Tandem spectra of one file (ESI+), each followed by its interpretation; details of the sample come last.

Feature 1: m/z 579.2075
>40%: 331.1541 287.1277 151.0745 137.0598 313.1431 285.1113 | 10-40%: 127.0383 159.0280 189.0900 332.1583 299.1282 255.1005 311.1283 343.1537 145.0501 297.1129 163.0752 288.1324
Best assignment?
Ion formula probably C28H35O13+. RT = 4.0 min.
Peak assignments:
  127.0383 C6H7O3+
  137.0598 C8H9O2+
  145.0501 C6H9O4+
  151.0745 C9H11O2+
  159.0280 C6H7O5+
  163.0752 C10H11O2+
  189.0900 C12H13O2+
  255.1005 C16H15O3+
  285.1113 C17H17O4+
  287.1277 C17H19O4+
  297.1129 C18H17O4+
  299.1282 C18H19O4+
  311.1283 C19H19O4+
  313.1431 C19H21O4+
  331.1541 C19H23O5+
  343.1537 C20H23O5+

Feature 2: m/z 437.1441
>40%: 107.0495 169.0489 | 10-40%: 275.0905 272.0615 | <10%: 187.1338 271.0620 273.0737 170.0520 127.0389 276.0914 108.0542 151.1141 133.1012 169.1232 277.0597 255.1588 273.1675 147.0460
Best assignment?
Ion formula probably C22H21N4O6+. This scan alone may not settle the call. RT = 4.3 min.
Peak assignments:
  107.0495 C7H7O+
  127.0389 C6H7O3+
  133.1012 C10H13+
  169.0489 C8H9O4+
  275.0905 C15H15O5+
Possible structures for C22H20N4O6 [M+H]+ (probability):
  NC(=O)CCC(NC(=O)c1cc2c([nH]c3ccccc32)c(-c2ccc(CO)o2)n1)C(=O)O (in silico) 14%
  none of these 86%

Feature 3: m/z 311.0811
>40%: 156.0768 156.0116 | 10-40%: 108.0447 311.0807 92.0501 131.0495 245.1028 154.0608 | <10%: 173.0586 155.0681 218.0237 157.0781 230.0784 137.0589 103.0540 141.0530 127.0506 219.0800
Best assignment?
Likely Sulfadimethoxine, COc1cc(NS(=O)(=O)c2ccc(N)cc2)nc(OC)n1 (C12H14N4O4S, [M+H]+). Likely class: Benzene and substituted derivatives. RT = 4.4 min.
Peak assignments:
  92.0501 C6H6N+ (piece *c1ccc(N)cc1)
  103.0540 C8H7+
  108.0447 C6H6NO+
  131.0495 C9H7O+
  137.0589 C8H9O2+
  154.0608 C6H8N3O2+ (piece *Nc1cc(OC)nc(OC)n1)
  156.0116 C6H6NO2S+ (piece *S(=O)(=O)c1ccc(N)cc1)
  156.0768 C6H10N3O2+ (piece *Nc1cc(OC)nc(OC)n1)
  218.0237 C6H8N3O4S+ (piece *S(=O)(=O)Nc1cc(OC)nc(OC)n1)
  245.1028 C12H13N4O2+ (loss of H2O2S)
  311.0807 precursor
Possible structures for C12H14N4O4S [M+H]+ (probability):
  Sulfadimethoxine, COc1cc(NS(=O)(=O)c2ccc(N)cc2)nc(OC)n1 78%
  sulphamoprine, COc1cc(OC)nc(NS(=O)(=O)c2ccc(N)cc2)n1 9%
  Sulfadoxine, COc1ncnc(NS(=O)(=O)c2ccc(N)cc2)c1OC 5%
  none of these 8%

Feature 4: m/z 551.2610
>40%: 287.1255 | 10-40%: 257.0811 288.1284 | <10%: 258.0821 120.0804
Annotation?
Ion formula probably C30H40NaO8+. RT = 4.5 min.
Peak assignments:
  257.0811 C15H13O4+
  287.1255 C15H20NaO4+

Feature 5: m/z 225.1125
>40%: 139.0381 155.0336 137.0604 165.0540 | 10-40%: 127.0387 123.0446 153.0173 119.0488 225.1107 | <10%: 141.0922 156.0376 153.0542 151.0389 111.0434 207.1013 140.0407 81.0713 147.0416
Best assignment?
[M+H]+ of C12H16O4; best candidate, uncertain: 2,4,6-trihydroxyphenylhexan-1-one, CCCCCC(=O)c1c(O)cc(O)cc1O. Likely class: Organooxygen compounds. RT = 4.7 min.
Peak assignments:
  111.0434 C6H7O2+
  119.0488 C8H7O+
  123.0446 C7H7O2+
  127.0387 C6H7O3+ (loss of C6H10O)
  137.0604 C8H9O2+ (loss of C4H8O2)
  139.0381 C7H7O3+ (loss of C5H10O)
  151.0389 C8H7O3+ (loss of C4H10O)
  153.0173 C7H5O4+ (loss of C5H12)
  153.0542 C8H9O3+ (loss of C4H8O)
  155.0336 C7H7O4+ (loss of C5H10)
  165.0540 C9H9O3+ (loss of C3H8O)
  207.1013 C12H15O3+ (loss of H2O)
  225.1107 precursor
Possible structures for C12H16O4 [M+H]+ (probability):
  2,4,6-trihydroxyphenylhexan-1-one, CCCCCC(=O)c1c(O)cc(O)cc1O 62%
  none of these 38%

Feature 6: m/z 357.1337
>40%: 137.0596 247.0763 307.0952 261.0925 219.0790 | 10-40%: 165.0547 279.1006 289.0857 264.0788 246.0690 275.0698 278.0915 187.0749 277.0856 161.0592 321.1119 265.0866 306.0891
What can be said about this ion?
C20H21O6+; most likely C20H20O6 as [M+H]+. No structure assigned. RT = 4.7 min.
Peak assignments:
  137.0596 C8H9O2+
  161.0592 C10H9O2+
  165.0547 C9H9O3+
  187.0749 C12H11O2+
  247.0763 C17H11O2+
  264.0788 C17H12O3+•
  265.0866 C17H13O3+ (loss of C3H8O3)
  275.0698 C18H11O3+ (loss of C2H10O3)
  277.0856 C18H13O3+ (loss of C2H8O3)
  279.1006 C18H15O3+ (loss of C2H6O3)
  289.0857 C19H13O3+ (loss of CH8O3)
  306.0891 C19H14O4+•
  307.0952 C19H15O4+ (loss of CH6O2)
  321.1119 C20H17O4+ (loss of 2 H2O)
Possible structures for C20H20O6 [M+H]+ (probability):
  Balanophonin, COc1cc(C2Oc3c(OC)cc(C=CC=O)cc3C2CO)ccc1O 35%
  Melianoninol, COc1ccc2c(c1)C(CO)C(c1cc(O)c(C=CC=O)cc1OC)O2 6%
  none of these 59%

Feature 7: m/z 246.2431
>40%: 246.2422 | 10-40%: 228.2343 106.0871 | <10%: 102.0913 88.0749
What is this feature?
Ion formula C14H32NO2+; adduct and structure open. This scan alone may not settle the call. RT = 5.1 min

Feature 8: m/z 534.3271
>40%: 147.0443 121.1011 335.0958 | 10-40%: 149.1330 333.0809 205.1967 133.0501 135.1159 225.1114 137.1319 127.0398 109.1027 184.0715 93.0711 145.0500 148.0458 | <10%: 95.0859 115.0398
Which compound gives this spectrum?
C26H48NO10+; most likely C26H44O10 as [M+NH4]+. No structure assigned. RT = 5.7 min.
Peak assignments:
  95.0859 C7H11+
  115.0398 C5H7O3+
  121.1011 C9H13+
  127.0398 C6H7O3+
  133.0501 C5H9O4+
  135.1159 C10H15+
  137.1319 C10H17+
  145.0500 C6H9O4+
  147.0443 C9H7O2+
  149.1330 C11H17+
  225.1114 C12H17O4+
  335.0958 C13H19O10+
Possible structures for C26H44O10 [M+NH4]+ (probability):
  CC1CCC(C(C)(C)OC2OC(COC3OCC(O)C(O)C3O)C(O)C(O)C2O)CC2=C1CCC2C 31%
  C=CC(C)(CCC=C(C)CCC=C(C)C)OC1OC(COC2OCC(O)C(O)C2O)C(O)C(O)C1O (in silico) 4%
  none of these 65%

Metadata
Source given for the study: food metagenome
Acquired on: maXis
Study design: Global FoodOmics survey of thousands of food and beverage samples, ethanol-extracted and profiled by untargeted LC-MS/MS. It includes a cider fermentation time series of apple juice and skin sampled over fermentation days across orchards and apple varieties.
Sample: material: food; method: C18 reverse phase, positive ESI, maXis Impact HD
Project: GFOP - Food - Plate1-26;28
